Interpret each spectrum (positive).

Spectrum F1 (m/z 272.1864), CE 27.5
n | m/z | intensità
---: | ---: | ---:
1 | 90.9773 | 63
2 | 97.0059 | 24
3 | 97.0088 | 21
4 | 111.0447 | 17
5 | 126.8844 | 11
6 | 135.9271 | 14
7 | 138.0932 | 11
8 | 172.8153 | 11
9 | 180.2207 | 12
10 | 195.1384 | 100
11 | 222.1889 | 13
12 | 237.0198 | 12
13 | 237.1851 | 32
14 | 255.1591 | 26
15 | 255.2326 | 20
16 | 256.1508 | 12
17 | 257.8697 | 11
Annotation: Fragments with one fitting formula: 111.0447 C6H7O2+. No confident formula. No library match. The spectrum may be mixed. tR 33.4 min.

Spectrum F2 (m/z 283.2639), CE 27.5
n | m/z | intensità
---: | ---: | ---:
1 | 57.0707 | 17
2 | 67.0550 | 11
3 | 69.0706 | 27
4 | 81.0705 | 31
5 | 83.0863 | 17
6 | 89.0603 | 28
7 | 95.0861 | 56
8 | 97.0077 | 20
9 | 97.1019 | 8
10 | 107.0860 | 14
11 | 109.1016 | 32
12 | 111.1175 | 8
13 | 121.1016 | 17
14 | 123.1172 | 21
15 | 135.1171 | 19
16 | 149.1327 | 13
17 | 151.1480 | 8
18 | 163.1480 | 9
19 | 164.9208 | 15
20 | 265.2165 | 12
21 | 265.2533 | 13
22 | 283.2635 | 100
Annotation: Ion C18H35O2+, likely [M+H]+ of C18H34O2; structure open. tR 33.5 min.
Fragment ions: 57.0707 C4H9+; 67.0550 C5H7+; 69.0706 C5H9+; 81.0705 C6H9+; 83.0863 C6H11+; 95.0861 C7H11+; 97.1019 C7H13+; 107.0860 C8H11+; 109.1016 C8H13+; 111.1175 C8H15+; 121.1016 C9H13+; 123.1172 C9H15+; 135.1171 C10H15+; 149.1327 C11H17+; 151.1480 C11H19+; 265.2533 C18H33O+ (H2O lost); 283.2635 C18H35O2+ (precursor)

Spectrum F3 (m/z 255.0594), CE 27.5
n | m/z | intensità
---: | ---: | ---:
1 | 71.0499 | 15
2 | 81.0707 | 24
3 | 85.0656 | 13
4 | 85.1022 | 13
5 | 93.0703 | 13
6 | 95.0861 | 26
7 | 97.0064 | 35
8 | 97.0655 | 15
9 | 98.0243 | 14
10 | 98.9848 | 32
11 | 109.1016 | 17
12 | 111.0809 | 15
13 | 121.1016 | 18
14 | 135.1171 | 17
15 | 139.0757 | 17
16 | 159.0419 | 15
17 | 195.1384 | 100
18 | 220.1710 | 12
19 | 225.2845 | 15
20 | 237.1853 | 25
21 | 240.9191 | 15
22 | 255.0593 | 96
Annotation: Fragments with one fitting formula: 98.0243 C4H4NO2+. No confident formula. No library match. tR 33.5 min.

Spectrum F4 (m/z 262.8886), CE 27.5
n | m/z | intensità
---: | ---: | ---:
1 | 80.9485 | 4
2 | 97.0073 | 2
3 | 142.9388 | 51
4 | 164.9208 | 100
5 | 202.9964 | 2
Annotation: Reads as inorganic or metal-containing ion. tR 33.5 min.

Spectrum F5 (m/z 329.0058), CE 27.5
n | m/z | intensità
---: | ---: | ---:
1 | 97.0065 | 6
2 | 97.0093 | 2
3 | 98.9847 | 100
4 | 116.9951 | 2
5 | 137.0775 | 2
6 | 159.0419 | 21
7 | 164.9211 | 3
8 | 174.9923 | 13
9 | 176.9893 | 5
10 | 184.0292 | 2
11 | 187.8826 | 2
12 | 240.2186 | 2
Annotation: Ion formula probably C9H19Cl3O4P+. The selected precursor is its M+2 isotope peak. tR 33.6 min.

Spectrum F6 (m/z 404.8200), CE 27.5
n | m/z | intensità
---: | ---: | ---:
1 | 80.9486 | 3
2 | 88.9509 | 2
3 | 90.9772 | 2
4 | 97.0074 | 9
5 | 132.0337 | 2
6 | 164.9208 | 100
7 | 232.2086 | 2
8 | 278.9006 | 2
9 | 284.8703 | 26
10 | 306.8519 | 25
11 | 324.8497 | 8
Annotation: Reads as inorganic or metal-containing ion. tR 33.6 min.

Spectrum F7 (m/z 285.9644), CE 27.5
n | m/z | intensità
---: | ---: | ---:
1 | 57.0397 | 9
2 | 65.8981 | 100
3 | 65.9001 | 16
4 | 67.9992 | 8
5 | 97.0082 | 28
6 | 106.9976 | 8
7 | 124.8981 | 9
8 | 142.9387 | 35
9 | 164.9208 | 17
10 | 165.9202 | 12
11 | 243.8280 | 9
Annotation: Reads as inorganic or metal-containing ion. The spectrum may be mixed. tR 33.6 min.

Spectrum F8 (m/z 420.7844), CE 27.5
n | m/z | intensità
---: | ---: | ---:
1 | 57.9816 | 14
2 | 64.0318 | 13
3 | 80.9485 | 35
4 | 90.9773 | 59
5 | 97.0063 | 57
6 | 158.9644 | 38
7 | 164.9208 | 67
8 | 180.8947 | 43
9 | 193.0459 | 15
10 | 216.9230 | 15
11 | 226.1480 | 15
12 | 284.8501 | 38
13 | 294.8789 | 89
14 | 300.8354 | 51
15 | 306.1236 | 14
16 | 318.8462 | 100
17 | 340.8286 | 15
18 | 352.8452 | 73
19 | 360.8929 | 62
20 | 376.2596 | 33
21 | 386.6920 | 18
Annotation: Reads as inorganic or metal-containing ion. The spectrum may be mixed. tR 33.6 min.

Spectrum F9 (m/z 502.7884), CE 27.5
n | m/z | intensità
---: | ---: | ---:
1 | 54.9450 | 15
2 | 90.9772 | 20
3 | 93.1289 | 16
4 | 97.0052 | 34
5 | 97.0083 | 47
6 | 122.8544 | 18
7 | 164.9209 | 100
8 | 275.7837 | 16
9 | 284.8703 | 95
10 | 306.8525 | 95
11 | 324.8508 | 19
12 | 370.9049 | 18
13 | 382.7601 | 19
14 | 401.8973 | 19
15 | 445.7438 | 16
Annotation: Reads as inorganic or metal-containing ion. tR 33.6 min.

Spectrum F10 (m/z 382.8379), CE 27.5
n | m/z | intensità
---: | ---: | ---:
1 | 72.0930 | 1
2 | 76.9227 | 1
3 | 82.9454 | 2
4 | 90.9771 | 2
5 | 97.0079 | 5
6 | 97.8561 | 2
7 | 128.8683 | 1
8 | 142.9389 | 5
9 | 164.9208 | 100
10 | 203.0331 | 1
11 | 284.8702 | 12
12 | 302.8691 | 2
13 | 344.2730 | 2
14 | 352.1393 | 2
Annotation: Reads as inorganic or metal-containing ion. tR 33.6 min.

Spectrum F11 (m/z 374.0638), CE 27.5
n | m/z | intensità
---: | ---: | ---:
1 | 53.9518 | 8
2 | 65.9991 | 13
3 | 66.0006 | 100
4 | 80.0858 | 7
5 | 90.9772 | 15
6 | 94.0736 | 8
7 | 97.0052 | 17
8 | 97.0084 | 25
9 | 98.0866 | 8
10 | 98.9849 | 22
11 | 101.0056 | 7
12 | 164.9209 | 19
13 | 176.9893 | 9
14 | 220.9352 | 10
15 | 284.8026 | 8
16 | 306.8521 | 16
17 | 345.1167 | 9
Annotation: Reads as inorganic or metal-containing ion. This scan alone may not settle the call. tR 33.7 min.

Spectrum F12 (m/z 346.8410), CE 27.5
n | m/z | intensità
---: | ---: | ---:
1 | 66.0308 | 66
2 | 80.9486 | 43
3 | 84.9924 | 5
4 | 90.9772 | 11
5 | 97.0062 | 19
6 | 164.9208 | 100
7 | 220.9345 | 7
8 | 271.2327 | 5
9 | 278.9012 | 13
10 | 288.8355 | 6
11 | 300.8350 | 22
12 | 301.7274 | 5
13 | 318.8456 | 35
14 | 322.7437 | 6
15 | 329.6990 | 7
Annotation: Reads as inorganic or metal-containing ion. tR 33.7 min.

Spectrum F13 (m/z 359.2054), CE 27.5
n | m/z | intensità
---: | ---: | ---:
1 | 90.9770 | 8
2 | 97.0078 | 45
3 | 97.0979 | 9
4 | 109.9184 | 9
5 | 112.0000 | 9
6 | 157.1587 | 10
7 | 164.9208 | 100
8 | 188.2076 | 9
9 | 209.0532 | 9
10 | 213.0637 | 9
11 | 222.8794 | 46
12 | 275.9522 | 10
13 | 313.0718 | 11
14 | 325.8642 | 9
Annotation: The ion is C21H28NO4+. The selected precursor is its M+1 isotope peak. tR 33.7 min.

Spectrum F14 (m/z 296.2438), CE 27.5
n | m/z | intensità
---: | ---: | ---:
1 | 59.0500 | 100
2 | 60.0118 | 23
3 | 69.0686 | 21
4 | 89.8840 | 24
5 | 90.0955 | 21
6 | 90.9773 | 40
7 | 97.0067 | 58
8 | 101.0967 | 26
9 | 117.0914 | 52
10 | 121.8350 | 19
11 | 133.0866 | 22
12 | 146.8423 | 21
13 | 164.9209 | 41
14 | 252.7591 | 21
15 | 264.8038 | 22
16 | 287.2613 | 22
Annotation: Ion formula probably C14H34NO5+. This spectrum alone may not be enough to confirm it. Some main peaks are unassigned, so the spectrum may be mixed. The spectrum may be mixed. tR 33.7 min.

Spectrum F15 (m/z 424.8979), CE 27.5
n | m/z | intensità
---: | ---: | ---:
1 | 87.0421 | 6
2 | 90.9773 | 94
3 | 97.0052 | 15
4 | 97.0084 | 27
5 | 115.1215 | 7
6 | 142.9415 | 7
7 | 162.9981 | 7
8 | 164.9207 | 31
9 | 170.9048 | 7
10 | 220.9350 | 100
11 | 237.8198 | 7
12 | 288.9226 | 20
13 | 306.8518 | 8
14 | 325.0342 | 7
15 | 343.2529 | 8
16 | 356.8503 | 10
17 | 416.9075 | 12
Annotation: Reads as inorganic or metal-containing ion. This scan alone may not settle the call. tR 33.7 min.

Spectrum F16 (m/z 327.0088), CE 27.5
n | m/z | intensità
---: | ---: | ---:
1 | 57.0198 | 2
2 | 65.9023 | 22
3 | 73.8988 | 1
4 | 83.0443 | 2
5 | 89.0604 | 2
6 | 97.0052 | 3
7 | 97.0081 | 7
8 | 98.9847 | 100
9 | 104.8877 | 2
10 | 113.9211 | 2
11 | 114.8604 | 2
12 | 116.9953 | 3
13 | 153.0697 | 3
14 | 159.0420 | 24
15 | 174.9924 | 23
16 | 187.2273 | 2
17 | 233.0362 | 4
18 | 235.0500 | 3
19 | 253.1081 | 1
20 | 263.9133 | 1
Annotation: Ion formula probably C9H19Cl3O4P+. tR 33.8 min.

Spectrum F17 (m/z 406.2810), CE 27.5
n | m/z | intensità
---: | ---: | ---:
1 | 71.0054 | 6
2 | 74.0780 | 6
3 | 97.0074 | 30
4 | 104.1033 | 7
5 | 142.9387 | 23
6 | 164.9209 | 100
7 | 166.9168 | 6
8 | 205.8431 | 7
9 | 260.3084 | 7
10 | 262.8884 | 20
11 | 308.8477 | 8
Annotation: Ion formula probably C20H40NO7+. This spectrum alone may not be enough to confirm it. Some main peaks are unassigned, so the spectrum may be mixed. tR 33.8 min.

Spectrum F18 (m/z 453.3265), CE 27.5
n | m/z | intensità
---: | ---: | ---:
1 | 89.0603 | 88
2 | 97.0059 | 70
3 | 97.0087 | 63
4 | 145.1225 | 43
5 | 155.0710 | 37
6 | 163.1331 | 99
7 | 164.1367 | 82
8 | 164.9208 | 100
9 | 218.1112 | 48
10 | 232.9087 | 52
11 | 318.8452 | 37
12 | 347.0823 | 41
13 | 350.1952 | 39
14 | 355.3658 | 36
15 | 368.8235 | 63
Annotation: Ion formula probably C22H46NO8+. The selected precursor is its M+1 isotope peak. tR 33.8 min.

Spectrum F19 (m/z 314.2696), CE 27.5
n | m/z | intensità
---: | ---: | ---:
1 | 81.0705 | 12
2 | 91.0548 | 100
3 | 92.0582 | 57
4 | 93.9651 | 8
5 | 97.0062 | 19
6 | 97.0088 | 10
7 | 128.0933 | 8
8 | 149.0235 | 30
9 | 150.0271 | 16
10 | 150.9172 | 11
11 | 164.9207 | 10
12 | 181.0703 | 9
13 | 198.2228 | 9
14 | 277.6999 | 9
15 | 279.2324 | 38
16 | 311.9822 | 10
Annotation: A weak lead: FA 18:2;O, C18H32O3, [M+NH4]+. The spectrum may be mixed. tR 33.8 min.
Fragment ions: 81.0705 C6H9+; 91.0548 C7H7+; 198.2228 C13H28N+; 279.2324 C18H31O2+ (H2O + NH3 lost)

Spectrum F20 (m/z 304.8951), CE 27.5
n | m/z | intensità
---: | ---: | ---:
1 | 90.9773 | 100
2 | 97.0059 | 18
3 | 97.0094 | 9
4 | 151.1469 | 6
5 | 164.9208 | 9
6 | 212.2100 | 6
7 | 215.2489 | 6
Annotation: Reads as inorganic or metal-containing ion. This scan alone may not settle the call. tR 33.8 min.

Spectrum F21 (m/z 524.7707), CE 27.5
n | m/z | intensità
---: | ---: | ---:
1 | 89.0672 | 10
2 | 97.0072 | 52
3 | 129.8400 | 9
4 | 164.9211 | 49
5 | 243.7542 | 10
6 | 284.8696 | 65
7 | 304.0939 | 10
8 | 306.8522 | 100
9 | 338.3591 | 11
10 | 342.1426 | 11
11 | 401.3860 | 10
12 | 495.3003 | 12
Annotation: Reads as inorganic or metal-containing ion. tR 33.8 min.

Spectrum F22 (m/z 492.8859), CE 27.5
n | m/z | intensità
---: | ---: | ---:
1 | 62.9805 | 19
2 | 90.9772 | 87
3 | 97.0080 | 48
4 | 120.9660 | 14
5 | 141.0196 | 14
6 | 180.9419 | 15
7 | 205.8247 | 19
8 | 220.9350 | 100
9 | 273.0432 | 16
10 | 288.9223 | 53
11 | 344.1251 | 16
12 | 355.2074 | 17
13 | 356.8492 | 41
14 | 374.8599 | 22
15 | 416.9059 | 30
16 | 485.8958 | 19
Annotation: Reads as inorganic or metal-containing ion. tR 33.8 min.

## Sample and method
Source: Homo sapiens
Acquired on: Thermo Q Exactive Orbitrap
Study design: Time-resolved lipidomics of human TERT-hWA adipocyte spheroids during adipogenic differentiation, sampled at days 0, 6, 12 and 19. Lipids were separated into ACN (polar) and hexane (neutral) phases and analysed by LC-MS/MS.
Strain: TERT-hWA
Method: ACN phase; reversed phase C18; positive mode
Time: day 6
Treatment: adipogenic differentiation cocktail
Material: Adipocyte spheroids
Extract: ACN phase
Project: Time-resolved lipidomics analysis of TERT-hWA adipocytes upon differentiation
